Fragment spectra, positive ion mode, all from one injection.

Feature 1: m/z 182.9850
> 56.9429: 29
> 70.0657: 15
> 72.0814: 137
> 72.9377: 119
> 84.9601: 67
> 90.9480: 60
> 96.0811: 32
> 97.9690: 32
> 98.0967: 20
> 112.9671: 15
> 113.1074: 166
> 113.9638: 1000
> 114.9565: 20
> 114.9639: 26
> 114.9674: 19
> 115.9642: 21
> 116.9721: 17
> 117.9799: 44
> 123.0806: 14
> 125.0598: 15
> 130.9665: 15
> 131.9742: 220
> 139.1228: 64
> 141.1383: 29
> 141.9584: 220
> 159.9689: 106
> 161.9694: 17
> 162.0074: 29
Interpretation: Likely inorganic or metal-containing ion. Confidence 0.80. Retention 4.3 min.

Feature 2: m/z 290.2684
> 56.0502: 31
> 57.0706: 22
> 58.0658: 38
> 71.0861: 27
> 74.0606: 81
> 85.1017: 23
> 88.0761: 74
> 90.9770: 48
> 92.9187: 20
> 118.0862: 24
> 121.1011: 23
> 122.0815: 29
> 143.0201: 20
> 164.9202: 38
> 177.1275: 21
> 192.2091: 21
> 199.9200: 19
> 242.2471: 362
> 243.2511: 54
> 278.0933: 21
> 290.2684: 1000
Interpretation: Ion C16H36NO3+, likely [M+H]+ of C16H35NO3; structure open. Class: Organonitrogen compounds. Confidence 0.88. Retention 4.3 min.
Structure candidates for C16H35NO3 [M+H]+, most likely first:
  0.49 N,N-bis(2-hydroxyethyl)dodecan-1-amine oxide, CCCCCCCCCCCC[N+]([O-])(CCO)CCO
  0.51 something else
Peaks:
  290.2684 = C16H36NO3+ (precursor)
  242.2471 = C15H32NO+
  122.0815 = C4H12NO3+
  121.1011 = C9H13+
  118.0862 = C5H12NO2+
  88.0761 = C4H10NO+
  85.1017 = C6H13+
  74.0606 = C3H8NO+
  71.0861 = C5H11+
  58.0658 = C3H8N+
  57.0706 = C4H9+
  56.0502 = C3H6N+

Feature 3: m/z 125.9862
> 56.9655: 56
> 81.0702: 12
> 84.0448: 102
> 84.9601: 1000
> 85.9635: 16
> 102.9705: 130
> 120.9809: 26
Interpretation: Likely calcium adduct ion: CaC3H4NO2+. Confidence 0.65. Retention 4.4 min.

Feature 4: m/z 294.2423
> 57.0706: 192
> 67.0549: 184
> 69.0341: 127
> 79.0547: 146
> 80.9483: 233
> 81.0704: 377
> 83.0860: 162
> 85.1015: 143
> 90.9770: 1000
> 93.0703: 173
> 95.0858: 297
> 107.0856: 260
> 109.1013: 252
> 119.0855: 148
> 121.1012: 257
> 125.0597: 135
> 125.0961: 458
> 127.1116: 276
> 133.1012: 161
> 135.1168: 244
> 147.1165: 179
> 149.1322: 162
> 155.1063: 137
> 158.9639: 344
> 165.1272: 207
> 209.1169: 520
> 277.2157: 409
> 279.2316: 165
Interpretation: Composition C18H32NO2+; not identified further. Confidence 0.92. Retention 4.4 min.
Peaks:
  277.2157 = C18H29O2+
  165.1272 = C11H17O+
  155.1063 = C9H15O2+
  149.1322 = C11H17+
  147.1165 = C11H15+
  135.1168 = C10H15+
  133.1012 = C10H13+
  127.1116 = C8H15O+
  125.0961 = C8H13O+
  125.0597 = C7H9O2+
  121.1012 = C9H13+
  119.0855 = C9H11+
  109.1013 = C8H13+
  107.0856 = C8H11+
  95.0858 = C7H11+
  93.0703 = C7H9+
  85.1015 = C6H13+
  83.0860 = C6H11+
  81.0704 = C6H9+
  79.0547 = C6H7+
  69.0341 = C4H5O+
  67.0549 = C5H7+
  57.0706 = C4H9+

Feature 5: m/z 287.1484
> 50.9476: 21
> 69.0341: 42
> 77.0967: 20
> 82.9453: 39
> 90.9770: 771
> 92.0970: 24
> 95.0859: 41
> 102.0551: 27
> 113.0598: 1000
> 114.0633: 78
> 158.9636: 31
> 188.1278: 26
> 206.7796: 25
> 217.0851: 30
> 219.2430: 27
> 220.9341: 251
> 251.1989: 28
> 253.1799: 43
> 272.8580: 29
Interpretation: [M+H]+ of C14H22O6, probably C=C(C)C(=O)OCCOCCOCCOC(=O)C(=C)C. Some main peaks are unassigned, so the spectrum may be mixed. Retention 4.3 min.

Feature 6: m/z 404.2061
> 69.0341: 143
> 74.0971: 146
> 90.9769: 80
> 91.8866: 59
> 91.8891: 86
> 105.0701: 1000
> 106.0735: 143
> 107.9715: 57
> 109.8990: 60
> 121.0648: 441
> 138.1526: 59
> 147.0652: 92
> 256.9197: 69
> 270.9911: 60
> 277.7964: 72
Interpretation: Tentatively Cc1ccc(C2OC3COC(c4ccc(C)cc4)OC3C(C(O)CO)O2)cc1 (C22H26O6, [M+NH4]+). Confidence 0.60. Retention 4.4 min.
Structure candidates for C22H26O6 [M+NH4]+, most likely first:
  0.60 Cc1ccc(C2OC3COC(c4ccc(C)cc4)OC3C(C(O)CO)O2)cc1
  0.40 something else
Peaks:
  147.0652 = C6H11O4+
  121.0648 = C8H9O+
  105.0701 = C8H9+
  69.0341 = C4H5O+

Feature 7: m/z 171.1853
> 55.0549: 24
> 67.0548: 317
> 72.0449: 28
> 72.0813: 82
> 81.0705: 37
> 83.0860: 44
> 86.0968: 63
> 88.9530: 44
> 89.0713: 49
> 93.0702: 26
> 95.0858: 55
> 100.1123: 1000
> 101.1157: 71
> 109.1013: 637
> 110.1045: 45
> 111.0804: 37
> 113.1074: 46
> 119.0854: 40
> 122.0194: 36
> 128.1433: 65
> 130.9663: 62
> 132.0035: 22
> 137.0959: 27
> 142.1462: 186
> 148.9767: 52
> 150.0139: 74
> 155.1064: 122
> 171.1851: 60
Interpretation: Ion C10H23N2+, likely [M+H]+ of C10H22N2; structure open. Confidence 0.84. Retention 4.3 min.
Peaks:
  171.1851 = C10H23N2+ (precursor)
  128.1433 = C8H18N+
  113.1074 = C6H13N2+
  100.1123 = C6H14N+
  86.0968 = C5H12N+
  83.0860 = C6H11+
  72.0813 = C4H10N+
  67.0548 = C5H7+

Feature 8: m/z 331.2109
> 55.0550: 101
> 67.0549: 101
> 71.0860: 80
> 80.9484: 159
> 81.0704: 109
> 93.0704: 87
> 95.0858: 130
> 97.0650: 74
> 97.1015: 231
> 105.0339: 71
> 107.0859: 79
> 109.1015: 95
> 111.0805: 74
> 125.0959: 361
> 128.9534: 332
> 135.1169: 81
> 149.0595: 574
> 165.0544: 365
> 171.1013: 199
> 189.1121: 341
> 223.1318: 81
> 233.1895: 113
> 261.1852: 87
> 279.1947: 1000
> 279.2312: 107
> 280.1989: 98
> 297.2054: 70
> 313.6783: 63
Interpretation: Best ion formula, uncertain: C17H31O6+. Confidence 0.74. Retention 4.4 min.
Peaks:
  233.1895 = C16H25O+
  189.1121 = C9H17O4+
  171.1013 = C9H15O3+
  165.0544 = C9H9O3+
  149.0595 = C9H9O2+
  135.1169 = C10H15+
  125.0959 = C8H13O+
  111.0805 = C7H11O+
  109.1015 = C8H13+
  107.0859 = C8H11+
  105.0339 = C7H5O+
  97.1015 = C7H13+
  97.0650 = C6H9O+
  95.0858 = C7H11+
  93.0704 = C7H9+
  81.0704 = C6H9+
  71.0860 = C5H11+
  67.0549 = C5H7+
  55.0550 = C4H7+

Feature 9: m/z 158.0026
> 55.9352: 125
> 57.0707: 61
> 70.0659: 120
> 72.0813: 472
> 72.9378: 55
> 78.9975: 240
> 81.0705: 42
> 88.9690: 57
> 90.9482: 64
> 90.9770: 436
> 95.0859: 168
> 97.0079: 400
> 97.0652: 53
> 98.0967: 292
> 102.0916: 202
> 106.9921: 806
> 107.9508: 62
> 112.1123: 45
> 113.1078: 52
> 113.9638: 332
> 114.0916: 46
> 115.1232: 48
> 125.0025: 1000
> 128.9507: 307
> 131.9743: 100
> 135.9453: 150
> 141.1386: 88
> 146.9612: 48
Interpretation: Formula: undetermined. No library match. Retention 4.5 min.

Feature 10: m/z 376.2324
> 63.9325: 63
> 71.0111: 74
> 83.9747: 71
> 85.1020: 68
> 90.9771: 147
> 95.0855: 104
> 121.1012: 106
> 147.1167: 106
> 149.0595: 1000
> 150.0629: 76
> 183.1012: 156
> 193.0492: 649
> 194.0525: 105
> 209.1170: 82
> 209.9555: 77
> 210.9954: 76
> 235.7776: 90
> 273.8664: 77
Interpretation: Best ion formula, uncertain: C18H34NO7+. The call may need more than this one scan. Confidence 0.63. Retention 4.3 min.
Peaks:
  193.0492 = C10H9O4+
  183.1012 = C10H15O3+
  149.0595 = C9H9O2+
  147.1167 = C11H15+
  121.1012 = C9H13+
  95.0855 = C7H11+
  85.1020 = C6H13+

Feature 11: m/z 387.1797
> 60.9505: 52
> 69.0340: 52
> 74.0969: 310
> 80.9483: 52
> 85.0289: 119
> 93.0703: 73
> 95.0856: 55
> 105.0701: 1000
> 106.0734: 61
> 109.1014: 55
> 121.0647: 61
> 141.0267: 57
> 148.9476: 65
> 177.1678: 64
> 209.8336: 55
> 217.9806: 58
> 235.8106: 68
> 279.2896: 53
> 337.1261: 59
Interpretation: Tentatively Cc1ccc(C2OC3COC(c4ccc(C)cc4)OC3C(C(O)CO)O2)cc1 (C22H26O6, [M+H]+). Confidence 0.59. Retention 4.4 min.
Structure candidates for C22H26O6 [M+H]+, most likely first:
  0.59 Cc1ccc(C2OC3COC(c4ccc(C)cc4)OC3C(C(O)CO)O2)cc1
  0.03 Cc1ccc(C2OC3COC(c4ccccc4C)OC3C(C(O)CO)O2)cc1
  0.38 something else
Peaks:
  121.0647 = C8H9O+
  109.1014 = C8H13+
  105.0701 = C8H9+
  95.0856 = C7H11+
  93.0703 = C7H9+
  85.0289 = C4H5O2+
  69.0340 = C4H5O+

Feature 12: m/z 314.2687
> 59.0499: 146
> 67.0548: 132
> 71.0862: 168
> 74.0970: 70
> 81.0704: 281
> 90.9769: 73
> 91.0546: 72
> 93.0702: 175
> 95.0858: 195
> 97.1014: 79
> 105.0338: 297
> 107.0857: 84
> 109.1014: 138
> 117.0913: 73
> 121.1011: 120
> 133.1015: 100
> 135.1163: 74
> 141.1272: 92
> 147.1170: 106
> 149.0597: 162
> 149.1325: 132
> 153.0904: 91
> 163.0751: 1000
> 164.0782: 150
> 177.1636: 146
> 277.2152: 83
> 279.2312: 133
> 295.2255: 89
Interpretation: Composition C18H36NO3+; not identified further. Confidence 1.00. Retention 4.2 min.
Peaks:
  279.2312 = C18H31O2+
  153.0904 = C9H13O2+
  149.1325 = C11H17+
  147.1170 = C11H15+
  141.1272 = C9H17O+
  135.1163 = C10H15+
  133.1015 = C10H13+
  121.1011 = C9H13+
  117.0913 = C6H13O2+
  109.1014 = C8H13+
  107.0857 = C8H11+
  105.0338 = C7H5O+
  97.1014 = C7H13+
  95.0858 = C7H11+
  93.0702 = C7H9+
  91.0546 = C7H7+
  81.0704 = C6H9+
  71.0862 = C5H11+
  67.0548 = C5H7+
  59.0499 = C3H7O+

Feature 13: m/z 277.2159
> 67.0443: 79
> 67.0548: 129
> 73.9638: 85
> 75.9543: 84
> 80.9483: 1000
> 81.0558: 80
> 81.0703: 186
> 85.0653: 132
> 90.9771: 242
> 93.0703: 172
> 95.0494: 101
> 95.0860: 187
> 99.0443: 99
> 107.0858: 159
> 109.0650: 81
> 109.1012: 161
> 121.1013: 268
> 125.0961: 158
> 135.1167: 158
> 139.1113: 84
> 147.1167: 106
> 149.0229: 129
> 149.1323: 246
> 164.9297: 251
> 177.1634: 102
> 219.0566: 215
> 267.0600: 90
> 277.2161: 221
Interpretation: Composition C18H29O2+; not identified further. May be an in-source fragment. Confidence 0.97. Retention 4.3 min.
Peaks:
  277.2161 = C18H29O2+ (precursor)
  177.1634 = C13H21+
  149.1323 = C11H17+
  147.1167 = C11H15+
  139.1113 = C9H15O+
  135.1167 = C10H15+
  125.0961 = C8H13O+
  121.1013 = C9H13+
  109.1012 = C8H13+
  109.0650 = C7H9O+
  107.0858 = C8H11+
  99.0443 = C5H7O2+
  95.0860 = C7H11+
  95.0494 = C6H7O+
  93.0703 = C7H9+
  85.0653 = C5H9O+
  81.0703 = C6H9+
  67.0548 = C5H7+

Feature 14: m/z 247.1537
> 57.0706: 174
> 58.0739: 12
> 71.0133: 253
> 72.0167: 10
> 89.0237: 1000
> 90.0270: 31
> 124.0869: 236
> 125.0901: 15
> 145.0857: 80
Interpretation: Tentatively dibutyl (s)-malate, CCCCOC(=O)CC(O)C(=O)OCCCC (C12H22O5, [M+H]+). Class: Hydroxy acids and derivatives. Confidence 0.67. Retention 4.5 min.
Structure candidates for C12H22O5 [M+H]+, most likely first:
  0.67 dibutyl (s)-malate, CCCCOC(=O)CC(O)C(=O)OCCCC
  0.33 something else
Peaks:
  145.0857 = C7H13O3+
  89.0237 = C3H5O3+
  71.0133 = C3H3O2+
  57.0706 = C4H9+

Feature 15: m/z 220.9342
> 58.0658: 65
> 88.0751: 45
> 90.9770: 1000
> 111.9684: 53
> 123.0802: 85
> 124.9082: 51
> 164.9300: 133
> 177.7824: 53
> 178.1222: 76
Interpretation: Likely inorganic or metal-containing ion. Confidence 0.80. Retention 4.3 min.

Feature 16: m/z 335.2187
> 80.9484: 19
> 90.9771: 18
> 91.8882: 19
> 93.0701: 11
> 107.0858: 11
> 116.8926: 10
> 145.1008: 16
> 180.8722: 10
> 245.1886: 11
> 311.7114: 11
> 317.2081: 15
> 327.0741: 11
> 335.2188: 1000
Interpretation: Composition C18H32NaO4+; not identified further. Another ion of the same compound would help confirm this. Retention 4.5 min.

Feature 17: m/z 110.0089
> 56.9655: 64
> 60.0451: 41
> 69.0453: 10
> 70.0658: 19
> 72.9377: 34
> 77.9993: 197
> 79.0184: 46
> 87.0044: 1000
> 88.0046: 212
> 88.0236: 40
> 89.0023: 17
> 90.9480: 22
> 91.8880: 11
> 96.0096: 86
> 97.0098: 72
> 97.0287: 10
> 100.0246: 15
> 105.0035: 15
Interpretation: Likely magnesium adduct ion: MgC3H4NO2+. Confidence 0.94. Retention 4.3 min.

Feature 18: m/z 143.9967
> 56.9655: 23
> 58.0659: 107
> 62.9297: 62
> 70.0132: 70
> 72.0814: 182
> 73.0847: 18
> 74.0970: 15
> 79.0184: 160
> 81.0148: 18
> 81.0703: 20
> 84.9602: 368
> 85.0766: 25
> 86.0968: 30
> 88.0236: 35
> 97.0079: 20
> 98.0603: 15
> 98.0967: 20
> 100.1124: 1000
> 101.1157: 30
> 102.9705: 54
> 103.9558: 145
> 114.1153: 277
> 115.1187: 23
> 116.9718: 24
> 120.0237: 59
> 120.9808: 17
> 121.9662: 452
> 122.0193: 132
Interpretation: Small ions: 79.0184 C5H3O+. Formula: undetermined. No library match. Retention 4.3 min.

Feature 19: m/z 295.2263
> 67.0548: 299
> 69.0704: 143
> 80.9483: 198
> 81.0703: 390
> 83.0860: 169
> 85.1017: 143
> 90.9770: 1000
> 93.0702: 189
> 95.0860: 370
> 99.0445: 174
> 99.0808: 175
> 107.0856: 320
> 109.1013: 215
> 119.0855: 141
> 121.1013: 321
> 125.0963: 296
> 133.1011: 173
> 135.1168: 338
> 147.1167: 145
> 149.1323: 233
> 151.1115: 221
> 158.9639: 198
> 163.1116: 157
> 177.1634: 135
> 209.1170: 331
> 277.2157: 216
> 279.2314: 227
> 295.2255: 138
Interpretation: Composition C18H31O3+; not identified further. Confidence 1.00. Retention 4.3 min.
Peaks:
  295.2255 = C18H31O3+ (precursor)
  277.2157 = C18H29O2+
  209.1170 = C12H17O3+
  177.1634 = C13H21+
  163.1116 = C11H15O+
  151.1115 = C10H15O+
  149.1323 = C11H17+
  147.1167 = C11H15+
  135.1168 = C10H15+
  133.1011 = C10H13+
  125.0963 = C8H13O+
  121.1013 = C9H13+
  119.0855 = C9H11+
  109.1013 = C8H13+
  107.0856 = C8H11+
  99.0808 = C6H11O+
  99.0445 = C5H7O2+
  95.0860 = C7H11+
  93.0702 = C7H9+
  85.1017 = C6H13+
  83.0860 = C6H11+
  81.0703 = C6H9+
  69.0704 = C5H9+
  67.0548 = C5H7+

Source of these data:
Species: Homo sapiens
Mass spectrometer: Q Exactive
Study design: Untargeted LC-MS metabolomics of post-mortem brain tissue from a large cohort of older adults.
Material: brain tissue
Project: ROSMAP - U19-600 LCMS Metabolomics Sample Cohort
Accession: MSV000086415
